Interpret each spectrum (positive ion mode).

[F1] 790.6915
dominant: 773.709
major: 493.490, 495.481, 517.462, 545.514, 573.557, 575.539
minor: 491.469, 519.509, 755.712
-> The ion is C49H92NO6+. This scan alone may not settle the call. It comes off at 26.3 min.

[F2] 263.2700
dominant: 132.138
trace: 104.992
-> Ion formula probably C14H35N2O2+. Confidence 0.74. It comes off at 26.3 min.
Annotated peaks: m/z 132.138 C7H18NO+ (loss of C7H17NO)

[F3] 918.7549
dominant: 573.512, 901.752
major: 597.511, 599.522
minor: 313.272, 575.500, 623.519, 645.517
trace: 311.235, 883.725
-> Ion formula probably C59H100NO6+. Confidence 0.72. It comes off at 26.7 min.
Annotated peaks: m/z 597.511 C36H69O6+ | m/z 901.752 C59H99NO5+•

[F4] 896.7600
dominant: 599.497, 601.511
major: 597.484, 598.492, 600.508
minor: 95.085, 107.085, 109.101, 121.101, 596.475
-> Ion formula probably C57H100NO6+. What was isolated is the M+2 isotope of that ion. It comes off at 26.6 min.

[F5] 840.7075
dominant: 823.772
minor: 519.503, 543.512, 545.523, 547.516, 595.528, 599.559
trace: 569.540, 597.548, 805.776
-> Ion formula probably C53H94NO6+. Some main peaks are unassigned, so the spectrum may be mixed. It comes off at 26.0 min.

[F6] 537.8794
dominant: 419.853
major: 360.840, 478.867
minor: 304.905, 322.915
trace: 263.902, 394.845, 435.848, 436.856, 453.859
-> Reads as inorganic or metal-containing ion. Confidence 0.80. It comes off at 26.3 min.

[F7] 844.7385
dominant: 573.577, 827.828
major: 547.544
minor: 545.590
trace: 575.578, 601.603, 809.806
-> The ion is C53H98NO6+. This scan alone may not settle the call. It comes off at 26.7 min.

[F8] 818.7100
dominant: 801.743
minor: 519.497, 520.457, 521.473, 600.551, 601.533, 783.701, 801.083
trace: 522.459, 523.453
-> Ion formula probably C51H94NO6+. What was isolated is the M+2 isotope of that ion. It comes off at 26.3 min.

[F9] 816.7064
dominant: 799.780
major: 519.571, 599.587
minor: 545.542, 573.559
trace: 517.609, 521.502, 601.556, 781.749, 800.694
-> Ion formula probably C51H94NO6+. This scan alone may not settle the call. Confidence 0.77. It comes off at 26.2 min.
Annotated peaks: m/z 573.559 C39H73O2+

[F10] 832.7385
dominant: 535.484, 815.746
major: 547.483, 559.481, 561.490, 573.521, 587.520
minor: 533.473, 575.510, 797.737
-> The ion is C52H98NO6+. This scan alone may not settle the call. It comes off at 27.1 min.

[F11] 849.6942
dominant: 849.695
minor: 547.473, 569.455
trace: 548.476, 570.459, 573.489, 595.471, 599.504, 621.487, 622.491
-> Ion formula probably C53H94NaO6+. It comes off at 26.8 min.
Annotated peaks: m/z 547.473 C35H63O4+ | m/z 599.504 C39H67O4+ | m/z 621.487 C39H66NaO4+ | m/z 849.695 C53H94NaO6+ (precursor)

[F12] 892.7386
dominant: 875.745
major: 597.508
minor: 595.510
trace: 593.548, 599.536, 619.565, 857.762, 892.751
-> Ion formula probably C57H98NO6+. This scan alone may not settle the call. It comes off at 26.1 min.

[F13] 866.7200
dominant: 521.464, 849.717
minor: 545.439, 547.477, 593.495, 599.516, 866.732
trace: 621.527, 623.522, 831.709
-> Ion formula probably C55H96NO6+. It comes off at 26.4 min.

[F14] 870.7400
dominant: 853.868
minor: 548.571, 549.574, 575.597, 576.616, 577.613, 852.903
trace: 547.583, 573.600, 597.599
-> Ion formula probably C55H98NO6+. What was isolated is the M+2 isotope of that ion. It comes off at 26.7 min.

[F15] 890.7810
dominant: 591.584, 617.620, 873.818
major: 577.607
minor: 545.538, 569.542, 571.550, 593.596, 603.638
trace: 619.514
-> Ion formula probably C55H104NO7+. This scan alone may not settle the call. It comes off at 25.9 min.

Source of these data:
Acquired on: LTQ Velos ETD
Method: LC-MS/MS lipidomics, positive mode
Run type: pooled QC
Data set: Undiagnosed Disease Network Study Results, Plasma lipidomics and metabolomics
